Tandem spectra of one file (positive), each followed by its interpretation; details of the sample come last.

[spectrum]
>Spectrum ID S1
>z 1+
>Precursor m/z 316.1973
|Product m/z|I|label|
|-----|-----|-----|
|87.044|100|C4H7O2+|
|89.060|4||
|131.070|6|C6H11O3+|
|157.086|3||
|175.097|23||
|235.097|2||
|263.093|2||
|263.150|5|C12H23O6+ (loss of 2 H2O + NH3)|
|281.103|3||
|299.114|2||
Call: Tentative composition C12H30NO8+. Estimated probability 0.66. Retention 2.6 min.

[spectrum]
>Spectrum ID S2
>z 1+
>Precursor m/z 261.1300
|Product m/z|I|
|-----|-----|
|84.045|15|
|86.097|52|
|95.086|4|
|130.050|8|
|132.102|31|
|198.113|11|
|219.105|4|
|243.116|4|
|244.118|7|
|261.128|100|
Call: Fragments with one fitting formula: 95.086 C7H11+. Retention 2.5 min.

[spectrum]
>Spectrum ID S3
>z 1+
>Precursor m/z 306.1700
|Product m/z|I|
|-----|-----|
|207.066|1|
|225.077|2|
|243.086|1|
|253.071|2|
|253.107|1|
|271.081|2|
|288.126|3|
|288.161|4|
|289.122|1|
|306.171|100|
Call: Tentative composition C17H24NO4+. Retention 2.5 min.

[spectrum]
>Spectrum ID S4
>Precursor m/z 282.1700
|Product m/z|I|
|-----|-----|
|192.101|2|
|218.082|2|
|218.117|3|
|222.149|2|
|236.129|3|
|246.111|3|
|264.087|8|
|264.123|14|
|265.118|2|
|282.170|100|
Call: C15H24NO4+; most likely C15H23NO4 as [M+H]+. No structure assigned. Retention 2.7 min.

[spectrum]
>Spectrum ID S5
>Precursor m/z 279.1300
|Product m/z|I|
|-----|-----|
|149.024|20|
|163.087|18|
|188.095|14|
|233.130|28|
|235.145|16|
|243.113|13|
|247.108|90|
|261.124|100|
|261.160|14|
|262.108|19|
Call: Not annotated. Retention 2.6 min.

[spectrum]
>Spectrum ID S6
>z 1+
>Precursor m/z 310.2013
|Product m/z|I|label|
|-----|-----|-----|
|124.112|26|C8H14N+|
|184.134|5|C10H18NO2+|
|238.108|9|C12H16NO4+ (loss of C5H12)|
|264.124|3||
|266.211|3|C16H28NO2+ (loss of CO2)|
|274.108|4||
|282.134|3||
|292.119|10||
|292.191|5|C17H26NO3+ (loss of H2O)|
|310.201|100|precursor|
Call: Tentative composition C17H28NO4+. A better scan would help confirm this. Estimated probability 0.72. Retention 2.9 min.

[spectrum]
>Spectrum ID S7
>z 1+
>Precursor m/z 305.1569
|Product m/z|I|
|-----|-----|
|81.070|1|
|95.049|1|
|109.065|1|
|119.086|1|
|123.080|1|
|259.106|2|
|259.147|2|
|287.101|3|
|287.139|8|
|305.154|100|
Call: Fragments with one fitting formula: 123.080 C8H11O+, 119.086 C9H11+, 109.065 C7H9O+, 95.049 C6H7O+, 81.070 C6H9+. Retention 2.9 min.

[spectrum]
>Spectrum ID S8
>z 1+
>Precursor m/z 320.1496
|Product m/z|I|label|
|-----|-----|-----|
|202.123|6|C13H16NO+|
|230.154|42|C15H20NO+ (loss of C2H2O4)|
|239.092|6|C12H15O5+ (loss of C5H7N)|
|246.149|5|C15H20NO2+ (loss of C2H2O3)|
|258.149|20|C16H20NO2+ (loss of CH2O3)|
|267.086|7||
|276.160|8|C16H22NO3+ (loss of CO2)|
|285.097|8||
|302.111|6||
|320.150|100|precursor|
Call: C17H22NO5+; most likely C17H21NO5 as [M+H]+. No structure assigned. Estimated probability 0.86. Retention 2.9 min.

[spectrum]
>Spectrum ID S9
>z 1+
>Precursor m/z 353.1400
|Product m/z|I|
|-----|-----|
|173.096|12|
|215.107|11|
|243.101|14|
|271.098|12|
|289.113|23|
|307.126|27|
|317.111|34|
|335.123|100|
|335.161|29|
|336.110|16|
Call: Likely metal adduct ion. Estimated probability 0.64. Retention 2.7 min.

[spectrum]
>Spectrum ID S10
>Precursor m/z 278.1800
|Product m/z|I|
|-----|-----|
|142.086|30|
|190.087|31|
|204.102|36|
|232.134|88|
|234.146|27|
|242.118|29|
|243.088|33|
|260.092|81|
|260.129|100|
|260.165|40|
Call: Unknown. Retention 2.5 min.

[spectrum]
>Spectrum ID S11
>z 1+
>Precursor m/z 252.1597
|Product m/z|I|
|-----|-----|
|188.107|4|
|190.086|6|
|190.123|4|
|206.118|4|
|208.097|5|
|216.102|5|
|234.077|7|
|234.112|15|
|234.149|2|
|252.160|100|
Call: Tentative composition C14H22NO3+. Retention 2.7 min.

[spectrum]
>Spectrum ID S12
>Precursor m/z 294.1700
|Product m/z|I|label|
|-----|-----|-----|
|85.029|2|C4H5O2+|
|96.081|3|C6H10N+|
|141.055|3|C7H9O3+|
|159.066|3|C7H11O4+|
|177.076|8||
|179.107|2|C11H15O2+|
|276.088|3||
|276.125|6||
|276.160|6|C16H22NO3+ (loss of H2O)|
|294.170|100|precursor|
Call: Tentative composition C16H24NO4+. Estimated probability 0.76. Retention 2.6 min.

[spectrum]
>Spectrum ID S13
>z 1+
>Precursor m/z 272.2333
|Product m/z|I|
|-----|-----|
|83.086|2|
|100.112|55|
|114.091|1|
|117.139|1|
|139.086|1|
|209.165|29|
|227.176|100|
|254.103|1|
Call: Precursor loses C2H7N to 227.176. Tentative formulas, best first: C14H30N3O2+ (92% of fragment height). Top candidate: [M+H]+ of C14H29N3O2. Assuming C14H30N3O2+: peaks explained: 227.176 C12H23N2O2+, 209.165 C12H21N2O+, 100.112 C6H14N+. Retention 2.9 min.

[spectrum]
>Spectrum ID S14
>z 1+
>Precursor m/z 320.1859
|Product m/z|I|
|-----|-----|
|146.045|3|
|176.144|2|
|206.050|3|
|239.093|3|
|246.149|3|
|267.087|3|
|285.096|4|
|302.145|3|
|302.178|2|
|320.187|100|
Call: Ion formula C18H26NO4+; adduct and structure open. A better scan would help confirm this. Retention 2.7 min.

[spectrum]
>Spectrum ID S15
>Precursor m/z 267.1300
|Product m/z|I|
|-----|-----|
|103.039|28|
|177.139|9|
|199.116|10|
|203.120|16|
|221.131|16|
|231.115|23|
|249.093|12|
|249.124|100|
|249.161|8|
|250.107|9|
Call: Reads as calcium adduct ion (CaC10H27O3S+). Estimated probability 0.51. Retention 2.5 min.

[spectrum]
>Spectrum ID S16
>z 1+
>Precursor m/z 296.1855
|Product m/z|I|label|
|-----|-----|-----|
|95.049|12|C6H7O+|
|139.076|7|C8H11O2+|
|165.091|5|C10H13O2+|
|183.102|7|C10H15O3+|
|232.097|3||
|250.144|3|C14H20NO3+ (loss of C2H6O)|
|278.103|7||
|278.140|4||
|278.176|4|C16H24NO3+ (loss of H2O)|
|296.186|100|precursor|
Call: Tentative composition C16H26NO4+. Estimated probability 0.80. Retention 3.0 min.

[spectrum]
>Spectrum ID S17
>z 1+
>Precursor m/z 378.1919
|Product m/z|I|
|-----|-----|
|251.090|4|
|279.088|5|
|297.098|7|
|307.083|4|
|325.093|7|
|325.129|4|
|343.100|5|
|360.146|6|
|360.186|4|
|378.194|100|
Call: No confident match or formula. Retention 2.7 min.

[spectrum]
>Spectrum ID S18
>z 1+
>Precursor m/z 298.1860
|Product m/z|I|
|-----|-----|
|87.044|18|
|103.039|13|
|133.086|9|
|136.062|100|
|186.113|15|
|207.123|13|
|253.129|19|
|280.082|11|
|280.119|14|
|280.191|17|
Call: Ion formula C12H28NO7+; adduct and structure open. A better scan would help confirm this. Retention 2.5 min.

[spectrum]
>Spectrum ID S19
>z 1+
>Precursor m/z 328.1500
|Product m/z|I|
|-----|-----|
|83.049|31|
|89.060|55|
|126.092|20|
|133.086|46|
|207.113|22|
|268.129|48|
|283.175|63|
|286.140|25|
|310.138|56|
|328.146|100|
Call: Precursor loses C2H2O to 286.140, C2H4O2 to 268.129. Fragments with one fitting formula: 133.086 C6H13O3+, 126.092 C7H12NO+, 89.060 C4H9O2+, 83.049 C5H7O+. Retention 2.8 min.

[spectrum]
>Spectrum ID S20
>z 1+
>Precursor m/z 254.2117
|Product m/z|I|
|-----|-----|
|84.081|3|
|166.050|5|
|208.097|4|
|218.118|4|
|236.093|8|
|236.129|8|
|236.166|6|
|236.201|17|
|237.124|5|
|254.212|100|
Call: Tentative composition C15H28NO2+. Retention 2.8 min.

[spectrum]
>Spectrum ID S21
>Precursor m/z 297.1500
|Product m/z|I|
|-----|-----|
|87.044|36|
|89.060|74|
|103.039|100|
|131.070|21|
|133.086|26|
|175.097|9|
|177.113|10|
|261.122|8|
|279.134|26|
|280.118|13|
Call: Tentative formulas, best first: C16H22FO4+ (65% of fragment height). Top candidate: [M+H]+ of C16H21FO4. Assuming C16H22FO4+: fragment formulas: 175.097 C8H15O4+, 131.070 C6H11O3+, 103.039 C4H7O3+, 87.044 C4H7O2+. Retention 3.0 min.

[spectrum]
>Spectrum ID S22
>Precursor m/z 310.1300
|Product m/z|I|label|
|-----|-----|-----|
|124.112|27|C8H14N+|
|238.107|12|C12H16NO4+ (loss of C3H4O2)|
|246.112|7||
|264.124|8|C14H18NO4+ (loss of CH2O2)|
|264.868|6||
|274.106|10||
|274.179|7||
|292.119|22|C15H18NO5+ (loss of H2O)|
|292.191|17||
|310.128|100|precursor|
Call: Tentative composition C15H20NO6+. Estimated probability 0.79. Retention 2.9 min.

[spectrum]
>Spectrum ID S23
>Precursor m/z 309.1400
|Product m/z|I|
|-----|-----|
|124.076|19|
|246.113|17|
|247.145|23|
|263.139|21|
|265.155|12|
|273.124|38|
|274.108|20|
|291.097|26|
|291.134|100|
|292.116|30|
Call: Likely metal adduct ion. Estimated probability 0.69. Retention 2.7 min.

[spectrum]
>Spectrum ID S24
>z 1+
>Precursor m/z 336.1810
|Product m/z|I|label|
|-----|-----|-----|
|96.045|3|C5H6NO+|
|156.066|6|C7H10NO3+|
|164.144|4|C11H18N+|
|188.092|7|C8H14NO4+|
|255.086|3||
|318.094|3||
|318.139|7||
|318.177|4||
|319.130|5||
|336.181|100|precursor|
Call: C18H26NO5+; most likely C18H25NO5 as [M+H]+. No structure assigned. Estimated probability 0.82. Retention 2.5 min.

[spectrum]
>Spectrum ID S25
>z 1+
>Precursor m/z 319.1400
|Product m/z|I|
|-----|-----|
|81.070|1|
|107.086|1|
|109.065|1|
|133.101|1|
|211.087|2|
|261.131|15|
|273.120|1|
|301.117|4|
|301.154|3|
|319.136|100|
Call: Fragments with one fitting formula: 133.101 C10H13+, 109.065 C7H9O+, 107.086 C8H11+, 81.070 C6H9+. Retention 2.9 min.

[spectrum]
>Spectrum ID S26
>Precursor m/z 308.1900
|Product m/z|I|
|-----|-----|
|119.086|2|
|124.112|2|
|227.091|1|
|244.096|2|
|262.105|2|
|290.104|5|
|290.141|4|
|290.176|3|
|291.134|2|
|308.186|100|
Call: Fragments with one fitting formula: 124.112 C8H14N+, 119.086 C9H11+. Retention 2.9 min.

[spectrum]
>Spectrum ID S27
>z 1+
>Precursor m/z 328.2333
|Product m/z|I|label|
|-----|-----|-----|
|83.049|11|C5H7O+|
|89.060|81|C4H9O2+|
|133.086|66|C6H13O3+|
|177.113|26|C8H17O4+|
|207.114|9||
|268.129|18||
|283.175|100|C12H27O7+ (loss of C2H7N)|
|286.140|10||
|292.122|9||
|310.136|24||
Call: Tentative composition C14H34NO7+. Estimated probability 0.58. Retention 2.8 min.
Ranked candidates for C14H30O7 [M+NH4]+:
  CCOCCOCCOCCOCCOCCOCCO, p=0.16
  CCC(O)COCCOCCOCCOCCOCCO, p=0.04
  none of these, p=0.80

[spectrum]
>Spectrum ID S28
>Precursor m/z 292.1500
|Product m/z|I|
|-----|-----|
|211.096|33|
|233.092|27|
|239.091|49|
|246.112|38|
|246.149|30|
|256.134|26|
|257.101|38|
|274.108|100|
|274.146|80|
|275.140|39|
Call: Not annotated. Retention 2.7 min.

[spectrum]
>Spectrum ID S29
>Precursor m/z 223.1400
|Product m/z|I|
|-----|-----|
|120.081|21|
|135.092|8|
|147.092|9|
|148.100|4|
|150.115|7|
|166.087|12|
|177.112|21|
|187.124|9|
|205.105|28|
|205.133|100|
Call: Not annotated. Retention 2.5 min.

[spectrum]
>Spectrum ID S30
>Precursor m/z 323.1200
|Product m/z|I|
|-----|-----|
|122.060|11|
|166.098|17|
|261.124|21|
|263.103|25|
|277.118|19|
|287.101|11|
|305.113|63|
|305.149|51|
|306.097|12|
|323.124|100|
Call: Fragments with one fitting formula: 122.060 C7H8NO+. Retention 2.6 min.

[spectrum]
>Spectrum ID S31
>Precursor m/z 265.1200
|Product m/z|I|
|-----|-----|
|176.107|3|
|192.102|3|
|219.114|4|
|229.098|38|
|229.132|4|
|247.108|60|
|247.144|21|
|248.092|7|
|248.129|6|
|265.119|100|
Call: Precursor loses H2O to 247.108, 2 H2O to 229.098. Retention 2.8 min.

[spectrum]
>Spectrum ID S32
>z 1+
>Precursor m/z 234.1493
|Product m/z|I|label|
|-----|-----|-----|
|160.112|1|C11H14N+ (loss of C3H6O2)|
|170.118|1|C9H16NO2+ (loss of C5H4)|
|174.128|1|C12H16N+ (loss of C2H4O2)|
|188.107|2|C12H14NO+ (loss of C2H6O)|
|188.144|2|C13H18N+ (loss of CH2O2)|
|199.097|1||
|206.118|1|C12H16NO2+ (loss of C2H4)|
|216.102|4||
|216.138|3|C14H18NO+ (loss of H2O)|
|234.149|100|precursor|
Call: Ion formula C14H20NO2+; adduct and structure open. Estimated probability 0.98. Retention 2.8 min.

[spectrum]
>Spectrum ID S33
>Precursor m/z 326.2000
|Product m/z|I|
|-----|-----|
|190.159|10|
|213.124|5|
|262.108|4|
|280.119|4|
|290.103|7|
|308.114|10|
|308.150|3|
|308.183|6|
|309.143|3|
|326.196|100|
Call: No confident match or formula. Retention 2.6 min.

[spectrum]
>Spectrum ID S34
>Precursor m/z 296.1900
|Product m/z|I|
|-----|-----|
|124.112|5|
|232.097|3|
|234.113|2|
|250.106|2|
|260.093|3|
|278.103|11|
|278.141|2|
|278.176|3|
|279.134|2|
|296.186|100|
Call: Fragments with one fitting formula: 124.112 C8H14N+. Retention 2.5 min.

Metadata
Source given for the study: environmental samples
MS platform: Q Exactive
Study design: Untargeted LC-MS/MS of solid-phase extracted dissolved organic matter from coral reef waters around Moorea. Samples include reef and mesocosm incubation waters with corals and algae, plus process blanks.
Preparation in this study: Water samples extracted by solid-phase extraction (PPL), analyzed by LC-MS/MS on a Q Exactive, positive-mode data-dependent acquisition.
Setting: coral reef, Moorea
Extract: solid-phase extraction (PPL)
Material: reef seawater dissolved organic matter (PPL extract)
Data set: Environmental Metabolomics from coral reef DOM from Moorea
